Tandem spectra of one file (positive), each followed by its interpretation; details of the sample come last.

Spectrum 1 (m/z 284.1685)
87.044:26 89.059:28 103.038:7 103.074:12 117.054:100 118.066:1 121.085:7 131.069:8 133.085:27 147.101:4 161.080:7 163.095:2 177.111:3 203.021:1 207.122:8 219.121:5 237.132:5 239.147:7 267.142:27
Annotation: [M+NH4]+ of C11H22O7; best candidate, uncertain: COC(=O)COCCOCCOCCOCCO. RT = 189 s.
Structure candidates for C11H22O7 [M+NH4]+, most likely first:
- COC(=O)COCCOCCOCCOCCO (0.68)
- not listed (0.32)
Assigned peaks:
- 87.044 C4H7O2+
- 89.059 C4H9O2+
- 103.038 C4H7O3+
- 103.074 C5H11O2+
- 117.054 C5H9O3+
- 121.085 C5H13O3+
- 131.069 C6H11O3+
- 133.085 C6H13O3+
- 147.101 C7H15O3+
- 207.122 C9H19O5+
- 219.121 C10H19O5+
- 237.132 C10H21O6+
- 239.147 C10H23O6+
- 267.142 C11H23O7+

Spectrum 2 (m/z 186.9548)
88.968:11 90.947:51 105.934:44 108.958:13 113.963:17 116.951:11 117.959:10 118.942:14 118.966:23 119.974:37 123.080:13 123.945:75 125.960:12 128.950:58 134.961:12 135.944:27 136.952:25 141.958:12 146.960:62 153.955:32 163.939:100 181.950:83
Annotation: Reads as inorganic or metal-containing ion. RT = 168 s

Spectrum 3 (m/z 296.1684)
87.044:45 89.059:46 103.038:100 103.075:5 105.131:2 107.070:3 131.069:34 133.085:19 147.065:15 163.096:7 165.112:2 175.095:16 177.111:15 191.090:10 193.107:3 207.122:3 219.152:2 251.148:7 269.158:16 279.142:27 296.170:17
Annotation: [M+NH4]+ of C12H22O7; best candidate, uncertain: 1,4,7,10,13,16-hexaoxacyclooctadecan-2-one, O=C1COCCOCCOCCOCCOCCO1. RT = 200 s.
Structure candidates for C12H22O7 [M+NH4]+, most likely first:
- 1,4,7,10,13,16-hexaoxacyclooctadecan-2-one, O=C1COCCOCCOCCOCCOCCO1 (0.66)
- not listed (0.34)
Assigned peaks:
- 87.044 C4H7O2+
- 89.059 C4H9O2+
- 103.038 C4H7O3+
- 103.075 C5H11O2+
- 131.069 C6H11O3+
- 133.085 C6H13O3+
- 147.065 C6H11O4+
- 163.096 C7H15O4+
- 175.095 C8H15O4+
- 177.111 C8H17O4+
- 191.090 C8H15O5+
- 251.148 C11H23O6+
- 269.158 C11H25O7+
- 279.142 C12H23O7+
- 296.170 precursor

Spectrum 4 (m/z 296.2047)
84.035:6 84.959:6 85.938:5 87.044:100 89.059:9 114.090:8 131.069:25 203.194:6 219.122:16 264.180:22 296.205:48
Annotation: Ion formula probably C13H30NO6+. RT = 195 s.
Assigned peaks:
- 87.044 C4H7O2+
- 89.059 C4H9O2+
- 131.069 C6H11O3+
- 219.122 C10H19O5+
- 264.180 C12H26NO5+
- 296.205 precursor

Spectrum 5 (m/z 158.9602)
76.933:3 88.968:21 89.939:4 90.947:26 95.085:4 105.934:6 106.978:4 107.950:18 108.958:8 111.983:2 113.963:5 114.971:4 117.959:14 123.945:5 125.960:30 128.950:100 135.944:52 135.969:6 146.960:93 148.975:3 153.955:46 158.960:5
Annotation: Reads as inorganic or metal-containing ion. RT = 167 s

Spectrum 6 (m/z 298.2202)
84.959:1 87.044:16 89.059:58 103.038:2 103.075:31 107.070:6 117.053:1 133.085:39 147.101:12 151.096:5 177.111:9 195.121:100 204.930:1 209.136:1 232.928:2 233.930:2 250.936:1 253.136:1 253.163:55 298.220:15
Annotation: Ion formula probably C13H32NO6+. RT = 184 s.
Assigned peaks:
- 87.044 C4H7O2+
- 89.059 C4H9O2+
- 103.075 C5H11O2+
- 107.070 C4H11O3+
- 133.085 C6H13O3+
- 147.101 C7H15O3+
- 151.096 C6H15O4+
- 195.121 C8H19O5+
- 253.163 C11H25O6+
- 298.220 precursor

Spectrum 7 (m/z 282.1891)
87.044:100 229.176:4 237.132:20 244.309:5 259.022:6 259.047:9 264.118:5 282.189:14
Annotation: Ion formula probably C12H28NO6+. RT = 181 s.
Assigned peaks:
- 87.044 C4H7O2+
- 237.132 C10H21O6+
- 282.189 precursor

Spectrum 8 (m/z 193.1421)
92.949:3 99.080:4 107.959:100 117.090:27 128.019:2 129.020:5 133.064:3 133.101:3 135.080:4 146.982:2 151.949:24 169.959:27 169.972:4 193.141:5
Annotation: Composition C9H21O4+; not identified further. A better scan would help confirm this. Much of the strong signal is not assigned to this ion. RT = 190 s

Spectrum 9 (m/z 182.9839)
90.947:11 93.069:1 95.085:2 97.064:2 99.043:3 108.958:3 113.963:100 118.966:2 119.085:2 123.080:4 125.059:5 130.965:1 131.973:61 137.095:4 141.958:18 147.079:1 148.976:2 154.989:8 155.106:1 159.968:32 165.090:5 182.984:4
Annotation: Probably not a sample metabolite as such: iron adduct ion, FeC5H7N2O2+. A better scan would help confirm this. RT = 175 s

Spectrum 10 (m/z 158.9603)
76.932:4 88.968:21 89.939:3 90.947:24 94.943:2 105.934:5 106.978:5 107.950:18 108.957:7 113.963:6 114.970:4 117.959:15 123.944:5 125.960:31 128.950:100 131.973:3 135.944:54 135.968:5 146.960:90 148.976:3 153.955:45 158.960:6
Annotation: Reads as inorganic or metal-containing ion. RT = 196 s

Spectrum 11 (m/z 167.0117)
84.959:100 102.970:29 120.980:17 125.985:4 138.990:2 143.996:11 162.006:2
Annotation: Reads as inorganic or metal-containing ion. RT = 173 s

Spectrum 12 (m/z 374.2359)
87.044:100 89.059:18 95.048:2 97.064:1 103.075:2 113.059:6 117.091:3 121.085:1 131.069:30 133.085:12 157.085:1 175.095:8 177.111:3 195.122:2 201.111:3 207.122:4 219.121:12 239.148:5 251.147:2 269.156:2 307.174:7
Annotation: Ion formula probably C15H36NO9+. RT = 197 s.
Structure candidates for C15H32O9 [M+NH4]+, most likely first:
- COC(O)COCCOCCOCCOCCOCCOCCO (0.41)
- not listed (0.59)
Assigned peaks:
- 87.044 C4H7O2+
- 89.059 C4H9O2+
- 113.059 C6H9O2+
- 131.069 C6H11O3+
- 133.085 C6H13O3+
- 175.095 C8H15O4+
- 239.148 C10H23O6+
- 307.174 C14H27O7+

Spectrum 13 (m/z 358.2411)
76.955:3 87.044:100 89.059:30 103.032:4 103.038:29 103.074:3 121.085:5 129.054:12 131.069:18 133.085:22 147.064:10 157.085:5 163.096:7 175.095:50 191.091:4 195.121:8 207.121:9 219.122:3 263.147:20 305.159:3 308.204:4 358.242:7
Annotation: Ion formula probably C15H36NO8+. This spectrum alone may not be enough to confirm it. RT = 176 s.
Assigned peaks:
- 87.044 C4H7O2+
- 89.059 C4H9O2+
- 103.038 C4H7O3+
- 121.085 C5H13O3+
- 129.054 C6H9O3+
- 131.069 C6H11O3+
- 133.085 C6H13O3+
- 147.064 C6H11O4+
- 157.085 C8H13O3+
- 163.096 C7H15O4+
- 175.095 C8H15O4+
- 195.121 C8H19O5+
- 263.147 C12H23O6+
- 358.242 precursor

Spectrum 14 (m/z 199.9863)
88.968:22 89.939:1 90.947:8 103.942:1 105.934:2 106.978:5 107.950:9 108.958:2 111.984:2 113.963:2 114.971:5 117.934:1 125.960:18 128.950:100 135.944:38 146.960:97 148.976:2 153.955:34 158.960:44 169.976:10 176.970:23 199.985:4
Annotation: Reads as inorganic or metal-containing ion. RT = 182 s

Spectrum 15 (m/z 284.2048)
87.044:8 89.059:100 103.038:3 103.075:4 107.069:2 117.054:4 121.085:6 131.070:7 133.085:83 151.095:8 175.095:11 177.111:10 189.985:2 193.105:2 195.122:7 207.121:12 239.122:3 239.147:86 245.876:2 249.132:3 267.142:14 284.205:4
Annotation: [M+NH4]+ of C12H26O6; best candidate, uncertain: 3,6,9,12,15-Pentaoxaheptadecan-1-ol, CCOCCOCCOCCOCCOCCO. RT = 180 s.
Structure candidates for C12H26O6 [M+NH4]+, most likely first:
- 3,6,9,12,15-Pentaoxaheptadecan-1-ol, CCOCCOCCOCCOCCOCCO (0.53)
- not listed (0.47)
Assigned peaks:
- 87.044 C4H7O2+
- 89.059 C4H9O2+
- 121.085 C5H13O3+
- 131.070 C6H11O3+
- 133.085 C6H13O3+
- 151.095 C6H15O4+
- 195.122 C8H19O5+
- 207.121 C9H19O5+
- 239.147 C10H23O6+
- 284.205 precursor

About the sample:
Acquired on: Q Exactive
Study design: Non-targeted LC-MS/MS of seawater dissolved organic matter and sea spray aerosol from a mesocosm experiment with induced phytoplankton blooms. Samples come from three blooms and replicate mesocosm tanks (MART A, B, C), with filter, PPL and methanol blanks.
Run details: run type: blank
Data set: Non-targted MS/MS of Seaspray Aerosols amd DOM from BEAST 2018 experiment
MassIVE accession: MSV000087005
